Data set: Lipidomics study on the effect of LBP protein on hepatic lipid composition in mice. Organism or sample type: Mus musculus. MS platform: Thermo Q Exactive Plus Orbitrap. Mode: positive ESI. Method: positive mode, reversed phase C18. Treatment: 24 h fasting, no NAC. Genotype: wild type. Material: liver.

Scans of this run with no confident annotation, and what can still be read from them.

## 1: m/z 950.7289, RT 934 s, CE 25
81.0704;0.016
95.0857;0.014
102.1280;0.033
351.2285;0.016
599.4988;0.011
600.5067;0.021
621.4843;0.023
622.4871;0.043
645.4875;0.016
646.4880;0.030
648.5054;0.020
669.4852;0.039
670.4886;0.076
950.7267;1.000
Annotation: Ion formula C61H98NaO6+; adduct and structure open. What was isolated is the M+1 isotope of that ion. The spectrum may be mixed.

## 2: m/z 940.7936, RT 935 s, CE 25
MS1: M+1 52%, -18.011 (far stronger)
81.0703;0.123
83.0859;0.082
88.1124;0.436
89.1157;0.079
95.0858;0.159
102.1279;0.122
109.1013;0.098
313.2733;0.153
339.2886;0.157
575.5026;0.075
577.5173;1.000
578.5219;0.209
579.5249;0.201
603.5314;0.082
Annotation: Small ions: 109.1013 C8H13+, 102.1279 C6H16N+, 95.0858 C7H11+, 88.1124 C5H14N+, 83.0859 C6H11+, 81.0703 C6H9+.

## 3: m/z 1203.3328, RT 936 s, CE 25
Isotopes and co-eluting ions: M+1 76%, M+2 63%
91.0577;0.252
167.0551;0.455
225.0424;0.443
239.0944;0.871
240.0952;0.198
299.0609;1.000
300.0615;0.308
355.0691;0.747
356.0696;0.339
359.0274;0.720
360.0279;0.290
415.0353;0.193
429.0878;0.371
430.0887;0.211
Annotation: Likely siloxane background ion.

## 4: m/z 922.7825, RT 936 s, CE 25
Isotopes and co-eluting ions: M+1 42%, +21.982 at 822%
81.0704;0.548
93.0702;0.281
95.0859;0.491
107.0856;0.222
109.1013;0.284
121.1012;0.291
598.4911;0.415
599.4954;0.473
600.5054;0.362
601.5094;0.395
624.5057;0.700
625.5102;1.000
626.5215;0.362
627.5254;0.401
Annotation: Ion formula probably C59H104NO6+. Class: Glycerolipids.
Fragment ions: 627.5254 = C40H69NO4+•; 625.5102 = C40H67NO4+•; 601.5094 = C38H67NO4+•; 121.1012 = C9H13+; 109.1013 = C8H13+; 107.0856 = C8H11+; 95.0859 = C7H11+; 93.0702 = C7H9+; 81.0704 = C6H9+

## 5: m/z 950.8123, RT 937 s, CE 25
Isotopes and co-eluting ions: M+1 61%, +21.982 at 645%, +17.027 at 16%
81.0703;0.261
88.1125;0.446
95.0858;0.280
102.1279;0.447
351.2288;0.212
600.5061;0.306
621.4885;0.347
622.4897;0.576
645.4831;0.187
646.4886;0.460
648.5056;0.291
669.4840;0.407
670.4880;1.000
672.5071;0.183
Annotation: Small ions: 102.1279 C6H16N+, 95.0858 C7H11+, 88.1125 C5H14N+, 81.0703 C6H9+.

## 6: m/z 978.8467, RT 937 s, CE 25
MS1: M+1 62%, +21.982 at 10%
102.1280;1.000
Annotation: Ion formula C63H112NO6+; adduct and structure open. This scan alone may not settle the call.
Fragment ions: 102.1280 = C6H16N+

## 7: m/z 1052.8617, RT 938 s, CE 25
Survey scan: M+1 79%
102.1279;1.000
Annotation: Ion formula probably C69H114NO6+.

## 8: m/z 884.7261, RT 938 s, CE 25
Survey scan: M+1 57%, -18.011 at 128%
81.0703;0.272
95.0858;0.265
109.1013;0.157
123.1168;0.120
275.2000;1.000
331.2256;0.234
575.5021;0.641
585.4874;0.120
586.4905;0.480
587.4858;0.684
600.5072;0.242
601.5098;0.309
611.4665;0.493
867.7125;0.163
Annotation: Small ions: 123.1168 C9H15+, 109.1013 C8H13+, 95.0858 C7H11+, 81.0703 C6H9+.

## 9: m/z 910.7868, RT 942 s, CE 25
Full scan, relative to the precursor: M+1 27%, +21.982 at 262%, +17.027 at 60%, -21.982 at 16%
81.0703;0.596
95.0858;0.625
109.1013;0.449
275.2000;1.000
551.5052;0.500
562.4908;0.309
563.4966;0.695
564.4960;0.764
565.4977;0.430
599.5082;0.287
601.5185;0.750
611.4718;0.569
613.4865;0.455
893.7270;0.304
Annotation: Small ions: 109.1013 C8H13+, 95.0858 C7H11+, 81.0703 C6H9+.

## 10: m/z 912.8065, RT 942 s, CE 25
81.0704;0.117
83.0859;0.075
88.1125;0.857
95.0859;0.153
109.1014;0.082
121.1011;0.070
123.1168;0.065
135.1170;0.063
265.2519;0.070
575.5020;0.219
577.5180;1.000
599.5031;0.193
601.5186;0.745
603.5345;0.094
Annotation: Small ions: 135.1170 C10H15+, 123.1168 C9H15+, 121.1011 C9H13+, 109.1014 C8H13+, 95.0859 C7H11+, 88.1125 C5H14N+, 83.0859 C6H11+, 81.0704 C6H9+. The spectrum may be mixed.

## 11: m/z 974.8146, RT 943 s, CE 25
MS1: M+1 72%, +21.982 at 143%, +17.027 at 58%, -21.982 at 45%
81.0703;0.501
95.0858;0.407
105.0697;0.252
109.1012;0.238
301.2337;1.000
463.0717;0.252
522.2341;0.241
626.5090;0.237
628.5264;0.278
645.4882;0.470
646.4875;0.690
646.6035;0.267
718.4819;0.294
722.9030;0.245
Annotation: Ion formula probably C63H108NO6+. Class: Glycerolipids.
Fragment ions: 646.6035 = C46H78O+•; 646.4875 = C42H64NO4+; 645.4882 = C43H65O4+; 626.5090 = C44H66O2+•; 109.1012 = C8H13+; 105.0697 = C8H9+; 95.0858 = C7H11+; 81.0703 = C6H9+

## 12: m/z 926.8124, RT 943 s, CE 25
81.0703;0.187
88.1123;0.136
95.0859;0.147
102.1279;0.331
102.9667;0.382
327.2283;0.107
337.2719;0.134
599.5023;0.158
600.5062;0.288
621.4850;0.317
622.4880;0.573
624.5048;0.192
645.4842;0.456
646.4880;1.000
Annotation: Ion formula C59H108NO6+; adduct and structure open. This scan alone may not settle the call. The spectrum may be mixed.

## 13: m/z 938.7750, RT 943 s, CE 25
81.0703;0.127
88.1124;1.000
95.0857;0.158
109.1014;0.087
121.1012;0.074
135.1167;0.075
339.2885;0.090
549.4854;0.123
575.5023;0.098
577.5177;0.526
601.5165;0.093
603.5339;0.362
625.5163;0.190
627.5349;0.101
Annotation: Ion formula probably C59H104NO7+. Another ion of the same compound would help confirm this. The spectrum may be mixed.
Fragment ions: 627.5349 = C41H71O4+; 603.5339 = C39H71O4+; 577.5177 = C37H69O4+; 575.5023 = C37H67O4+; 339.2885 = C21H39O3+; 135.1167 = C10H15+; 121.1012 = C9H13+; 109.1014 = C8H13+; 95.0857 = C7H11+; 88.1124 = C5H14N+; 81.0703 = C6H9+

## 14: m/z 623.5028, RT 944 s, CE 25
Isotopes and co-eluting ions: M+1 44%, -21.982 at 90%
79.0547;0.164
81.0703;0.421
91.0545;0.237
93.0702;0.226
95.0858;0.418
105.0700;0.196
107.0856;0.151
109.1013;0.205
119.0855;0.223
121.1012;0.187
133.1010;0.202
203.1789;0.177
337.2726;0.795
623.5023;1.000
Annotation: Ion formula C41H67O4+; adduct and structure open.
Fragment ions: 623.5023 = precursor; 203.1789 = C15H23+; 133.1010 = C10H13+; 121.1012 = C9H13+; 119.0855 = C9H11+; 109.1013 = C8H13+; 107.0856 = C8H11+; 105.0700 = C8H9+; 95.0858 = C7H11+; 93.0702 = C7H9+; 91.0545 = C7H7+; 81.0703 = C6H9+; 79.0547 = C6H7+

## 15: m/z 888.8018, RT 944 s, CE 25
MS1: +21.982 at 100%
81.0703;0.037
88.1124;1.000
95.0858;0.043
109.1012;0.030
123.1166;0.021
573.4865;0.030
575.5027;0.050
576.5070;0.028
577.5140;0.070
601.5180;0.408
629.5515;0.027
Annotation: Ion formula probably C56H106NO6+.
Fragment ions: 601.5180 = C39H69O4+; 575.5027 = C37H67O4+; 95.0858 = C7H11+

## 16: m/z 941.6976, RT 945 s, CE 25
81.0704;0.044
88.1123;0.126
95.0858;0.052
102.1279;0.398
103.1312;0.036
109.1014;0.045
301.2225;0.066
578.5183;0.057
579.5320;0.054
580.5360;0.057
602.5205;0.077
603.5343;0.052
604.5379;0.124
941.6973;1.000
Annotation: Ion formula C59H98KO6+; adduct and structure open. Another ion of the same compound would help confirm this.

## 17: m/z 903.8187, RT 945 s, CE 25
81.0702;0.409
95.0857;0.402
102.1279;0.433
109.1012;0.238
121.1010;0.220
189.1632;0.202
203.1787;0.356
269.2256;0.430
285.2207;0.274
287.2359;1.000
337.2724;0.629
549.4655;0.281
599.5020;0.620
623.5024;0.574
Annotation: Ion formula C57H108NO6+; adduct and structure open. Class: Glycerolipids. What was isolated is the M+1 isotope of that ion. The spectrum may be mixed.

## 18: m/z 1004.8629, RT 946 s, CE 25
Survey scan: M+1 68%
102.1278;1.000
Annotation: Ion formula probably C65H114NO6+. This scan alone may not settle the call.

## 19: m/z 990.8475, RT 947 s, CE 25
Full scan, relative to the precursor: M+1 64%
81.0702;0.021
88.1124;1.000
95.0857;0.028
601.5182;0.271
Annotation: Ion formula probably C64H112NO6+. This spectrum alone may not be enough to confirm it.
Fragment ions: 601.5182 = C39H69O4+

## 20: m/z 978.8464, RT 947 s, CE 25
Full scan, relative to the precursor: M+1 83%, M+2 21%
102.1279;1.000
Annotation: Ion formula C63H112NO6+; adduct and structure open. This scan alone may not settle the call.
Fragment ions: 102.1279 = C6H16N+

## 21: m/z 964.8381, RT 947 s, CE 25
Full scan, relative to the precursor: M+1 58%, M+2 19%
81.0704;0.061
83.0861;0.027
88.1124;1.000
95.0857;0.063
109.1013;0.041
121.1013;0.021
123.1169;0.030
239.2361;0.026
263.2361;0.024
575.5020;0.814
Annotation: Small ions: 95.0857 C7H11+, 88.1124 C5H14N+, 81.0704 C6H9+.

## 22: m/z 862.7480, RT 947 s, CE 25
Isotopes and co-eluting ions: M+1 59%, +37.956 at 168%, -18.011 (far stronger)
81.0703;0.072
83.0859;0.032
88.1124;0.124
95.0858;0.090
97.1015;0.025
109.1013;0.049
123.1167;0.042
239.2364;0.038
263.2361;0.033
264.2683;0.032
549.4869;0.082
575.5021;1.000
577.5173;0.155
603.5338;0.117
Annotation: Likely formula C53H96O7 ([M+NH4]+, ion C53H100NO7+). Class: Glycerolipids.
Fragment ions: 603.5338 = C39H71O4+; 575.5021 = C37H67O4+; 549.4869 = C35H65O4+; 123.1167 = C9H15+; 109.1013 = C8H13+; 95.0858 = C7H11+; 81.0703 = C6H9+

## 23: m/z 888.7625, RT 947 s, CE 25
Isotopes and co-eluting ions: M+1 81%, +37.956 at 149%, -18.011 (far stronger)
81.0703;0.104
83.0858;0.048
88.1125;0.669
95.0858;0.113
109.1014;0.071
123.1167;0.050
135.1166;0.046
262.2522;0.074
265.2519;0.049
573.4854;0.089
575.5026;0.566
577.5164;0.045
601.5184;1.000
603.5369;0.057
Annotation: Ion formula probably C55H102NO7+. Class: Glycerolipids.
Fragment ions: 603.5369 = C39H71O4+; 601.5184 = C39H69O4+; 575.5026 = C37H67O4+; 265.2519 = C18H33O+; 135.1166 = C10H15+; 123.1167 = C9H15+; 109.1014 = C8H13+; 95.0858 = C7H11+; 83.0858 = C6H11+; 81.0703 = C6H9+

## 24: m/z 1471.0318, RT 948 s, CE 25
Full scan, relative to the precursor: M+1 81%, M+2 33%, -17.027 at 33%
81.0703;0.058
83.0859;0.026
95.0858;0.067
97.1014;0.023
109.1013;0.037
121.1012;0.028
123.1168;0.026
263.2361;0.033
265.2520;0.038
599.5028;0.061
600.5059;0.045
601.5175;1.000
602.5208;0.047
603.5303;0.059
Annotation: Ion formula C81H148NO17P2+; adduct and structure open. What was isolated is the M+2 isotope of that ion.

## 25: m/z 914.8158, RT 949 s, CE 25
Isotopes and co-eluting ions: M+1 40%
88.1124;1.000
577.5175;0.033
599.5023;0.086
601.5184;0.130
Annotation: Ion formula probably C58H108NO6+.
Fragment ions: 601.5184 = C39H69O4+; 599.5023 = C39H67O4+

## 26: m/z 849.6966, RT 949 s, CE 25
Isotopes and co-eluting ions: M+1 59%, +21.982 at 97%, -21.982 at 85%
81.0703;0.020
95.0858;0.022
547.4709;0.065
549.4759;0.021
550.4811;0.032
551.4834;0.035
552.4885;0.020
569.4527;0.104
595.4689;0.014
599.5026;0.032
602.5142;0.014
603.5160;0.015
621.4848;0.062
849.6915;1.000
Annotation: Ion formula probably C53H94NaO6+.
Fragment ions: 849.6915 = precursor; 621.4848 = C39H66NaO4+; 595.4689 = C37H64NaO4+; 569.4527 = C35H62NaO4+; 552.4885 = C36H65NaO2+•; 95.0858 = C7H11+; 81.0703 = C6H9+

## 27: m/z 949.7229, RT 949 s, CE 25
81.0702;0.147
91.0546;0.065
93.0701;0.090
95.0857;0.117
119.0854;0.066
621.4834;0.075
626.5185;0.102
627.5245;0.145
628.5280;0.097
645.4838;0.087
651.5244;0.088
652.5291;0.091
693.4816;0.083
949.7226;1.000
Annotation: Ion formula probably C61H98NaO6+. The spectrum may be mixed.
Fragment ions: 949.7226 = precursor; 645.4838 = C41H66NaO4+; 119.0854 = C9H11+; 95.0857 = C7H11+; 93.0701 = C7H9+; 91.0546 = C7H7+; 81.0702 = C6H9+

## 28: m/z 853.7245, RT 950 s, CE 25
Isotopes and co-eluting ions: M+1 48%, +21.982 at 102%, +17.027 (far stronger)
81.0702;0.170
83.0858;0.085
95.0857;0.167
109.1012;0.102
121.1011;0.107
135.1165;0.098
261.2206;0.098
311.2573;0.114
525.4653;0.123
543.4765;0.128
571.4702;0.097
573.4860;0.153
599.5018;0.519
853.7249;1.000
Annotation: Likely formula C55H96O6 ([M+H]+, ion C55H97O6+).
Fragment ions: 853.7249 = precursor; 599.5018 = C39H67O4+; 543.4765 = C36H63O3+; 525.4653 = C36H61O2+; 311.2573 = C19H35O3+; 261.2206 = C18H29O+; 135.1165 = C10H15+; 121.1011 = C9H13+; 109.1012 = C8H13+; 95.0857 = C7H11+; 83.0858 = C6H11+; 81.0702 = C6H9+

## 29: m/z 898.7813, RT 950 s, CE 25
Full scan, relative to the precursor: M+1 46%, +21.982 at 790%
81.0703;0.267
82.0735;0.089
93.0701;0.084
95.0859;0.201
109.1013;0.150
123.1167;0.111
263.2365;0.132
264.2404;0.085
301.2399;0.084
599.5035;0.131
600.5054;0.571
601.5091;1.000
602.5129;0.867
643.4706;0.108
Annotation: Ion formula probably C57H104NO6+. Class: Glycerolipids.
Fragment ions: 602.5129 = C38H68NO4+; 601.5091 = C38H67NO4+•; 599.5035 = C39H67O4+; 263.2365 = C18H31O+; 123.1167 = C9H15+; 109.1013 = C8H13+; 95.0859 = C7H11+; 93.0701 = C7H9+; 81.0703 = C6H9+
